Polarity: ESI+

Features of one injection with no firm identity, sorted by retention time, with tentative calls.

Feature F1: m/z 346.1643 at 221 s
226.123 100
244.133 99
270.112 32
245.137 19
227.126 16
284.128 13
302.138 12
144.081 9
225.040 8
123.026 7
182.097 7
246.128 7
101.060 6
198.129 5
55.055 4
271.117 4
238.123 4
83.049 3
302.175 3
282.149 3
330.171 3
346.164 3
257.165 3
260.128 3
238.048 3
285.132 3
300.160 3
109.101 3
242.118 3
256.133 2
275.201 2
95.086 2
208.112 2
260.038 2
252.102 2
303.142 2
Tentative composition C19H24NO5+. Confidence 0.51.
Peaks: 55.055 C4H7+; 101.060 C5H9O2+; 144.081 C10H10N+; 182.097 C13H12N+; 198.129 C14H16N+; 226.123 C15H16NO+; 244.133 C15H18NO2+; 246.128 C18H16N+; 270.112 C16H16NO3+ (loss of C3H8O2); 284.128 C17H18NO3+ (loss of C2H6O2); 302.138 C17H20NO4+ (loss of C2H4O); 346.164 precursor

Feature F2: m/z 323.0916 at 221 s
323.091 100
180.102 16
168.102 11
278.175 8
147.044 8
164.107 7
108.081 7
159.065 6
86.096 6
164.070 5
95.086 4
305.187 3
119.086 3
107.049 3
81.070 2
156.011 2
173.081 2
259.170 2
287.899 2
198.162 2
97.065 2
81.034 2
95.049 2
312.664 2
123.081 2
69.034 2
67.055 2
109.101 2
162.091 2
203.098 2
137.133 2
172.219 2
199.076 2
Small ions: 173.081 C8H13O4+, 164.107 C10H14NO+, 159.065 C7H11O4+, 123.081 C8H11O+, 119.086 C9H11+, 109.101 C8H13+, 108.081 C7H10N+, 107.049 C7H7O+, 97.065 C6H9O+, 95.086 C7H11+, 95.049 C6H7O+, 86.096 C5H12N+, 81.070 C6H9+, 81.034 C5H5O+, 69.034 C4H5O+, 67.055 C5H7+. Commonly read as 86.096 (leucine or isoleucine immonium), though other structures fit. Formula: undetermined. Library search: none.

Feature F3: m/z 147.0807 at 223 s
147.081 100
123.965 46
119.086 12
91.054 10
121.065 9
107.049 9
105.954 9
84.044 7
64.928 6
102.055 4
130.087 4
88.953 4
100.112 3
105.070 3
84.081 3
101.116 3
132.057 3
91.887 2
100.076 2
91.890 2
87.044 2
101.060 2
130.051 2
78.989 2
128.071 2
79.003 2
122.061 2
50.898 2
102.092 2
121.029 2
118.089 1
Tentative composition C10H11O+.
